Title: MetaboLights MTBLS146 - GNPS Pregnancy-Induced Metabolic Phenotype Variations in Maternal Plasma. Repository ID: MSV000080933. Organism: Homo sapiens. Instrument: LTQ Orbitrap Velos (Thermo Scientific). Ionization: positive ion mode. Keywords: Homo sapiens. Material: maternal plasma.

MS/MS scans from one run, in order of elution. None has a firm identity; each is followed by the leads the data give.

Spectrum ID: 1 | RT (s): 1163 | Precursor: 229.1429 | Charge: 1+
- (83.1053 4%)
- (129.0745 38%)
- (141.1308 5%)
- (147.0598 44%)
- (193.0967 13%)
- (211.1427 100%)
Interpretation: Best ion formula, uncertain: C12H21O4+. A better scan would help confirm this. Much of the strong signal is not assigned to this ion.

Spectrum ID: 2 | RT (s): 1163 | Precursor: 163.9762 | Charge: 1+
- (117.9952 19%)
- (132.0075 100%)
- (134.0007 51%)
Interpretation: Likely inorganic or metal-containing ion. A better scan would help confirm this. Estimated probability 0.71.

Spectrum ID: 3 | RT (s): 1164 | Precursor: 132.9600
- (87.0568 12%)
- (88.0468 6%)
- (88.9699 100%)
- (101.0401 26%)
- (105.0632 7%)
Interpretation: Likely inorganic or metal-containing ion. A better scan would help confirm this. Estimated probability 0.78.

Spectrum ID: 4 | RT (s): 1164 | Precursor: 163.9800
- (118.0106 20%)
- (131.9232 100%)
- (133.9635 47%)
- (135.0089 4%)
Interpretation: Likely inorganic or metal-containing ion. A better scan would help confirm this. Estimated probability 0.78.

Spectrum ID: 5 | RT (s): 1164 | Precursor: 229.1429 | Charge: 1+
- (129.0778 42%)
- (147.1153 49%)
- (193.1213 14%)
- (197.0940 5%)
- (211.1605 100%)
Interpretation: Composition C12H21O4+; not identified further. A better scan would help confirm this. Much of the strong signal is not assigned to this ion.

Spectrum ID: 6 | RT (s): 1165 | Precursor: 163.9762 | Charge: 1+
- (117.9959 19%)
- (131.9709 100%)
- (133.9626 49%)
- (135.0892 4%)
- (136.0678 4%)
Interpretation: Likely inorganic or metal-containing ion. A better scan would help confirm this. Estimated probability 0.68.

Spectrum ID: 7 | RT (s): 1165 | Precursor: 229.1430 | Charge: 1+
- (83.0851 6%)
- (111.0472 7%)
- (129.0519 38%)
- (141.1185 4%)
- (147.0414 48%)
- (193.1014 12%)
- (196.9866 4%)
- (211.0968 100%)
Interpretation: Best ion formula, uncertain: C12H21O4+. A better scan would help confirm this. Much of the strong signal is not assigned to this ion.

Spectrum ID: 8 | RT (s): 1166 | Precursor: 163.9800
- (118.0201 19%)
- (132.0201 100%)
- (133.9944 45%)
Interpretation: Likely inorganic or metal-containing ion. A better scan would help confirm this. Estimated probability 0.78.

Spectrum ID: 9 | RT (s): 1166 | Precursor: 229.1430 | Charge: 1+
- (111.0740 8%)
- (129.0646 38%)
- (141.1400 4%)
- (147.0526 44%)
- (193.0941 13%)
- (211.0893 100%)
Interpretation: Best ion formula, uncertain: C12H21O4+. A better scan would help confirm this. Much of the strong signal is not assigned to this ion.

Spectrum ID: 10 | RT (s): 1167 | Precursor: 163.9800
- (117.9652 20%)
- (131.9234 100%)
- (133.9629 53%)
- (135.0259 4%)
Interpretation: Likely inorganic or metal-containing ion. Estimated probability 0.80.

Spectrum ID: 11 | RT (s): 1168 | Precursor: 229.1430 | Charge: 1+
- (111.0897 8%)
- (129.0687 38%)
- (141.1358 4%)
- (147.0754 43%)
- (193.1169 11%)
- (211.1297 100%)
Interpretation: C12H21O4+; most likely C12H20O4 as [M+H]+. No structure assigned.

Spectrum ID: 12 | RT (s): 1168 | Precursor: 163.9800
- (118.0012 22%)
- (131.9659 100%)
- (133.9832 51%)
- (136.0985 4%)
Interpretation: Likely inorganic or metal-containing ion. A better scan would help confirm this. Estimated probability 0.78.

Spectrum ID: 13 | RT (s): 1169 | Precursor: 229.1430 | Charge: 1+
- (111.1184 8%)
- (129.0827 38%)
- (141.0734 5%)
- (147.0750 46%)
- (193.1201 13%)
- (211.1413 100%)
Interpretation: Best ion formula, uncertain: C12H21O4+. A better scan would help confirm this. Much of the strong signal is not assigned to this ion.

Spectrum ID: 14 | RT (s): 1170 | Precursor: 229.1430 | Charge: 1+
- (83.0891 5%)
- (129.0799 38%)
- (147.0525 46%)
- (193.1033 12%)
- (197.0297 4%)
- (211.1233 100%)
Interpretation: Composition C12H21O4+; not identified further. A better scan would help confirm this. Much of the strong signal is not assigned to this ion.

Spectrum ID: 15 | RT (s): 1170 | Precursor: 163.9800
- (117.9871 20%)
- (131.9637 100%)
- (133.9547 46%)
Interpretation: Likely inorganic or metal-containing ion. A better scan would help confirm this. Estimated probability 0.78.
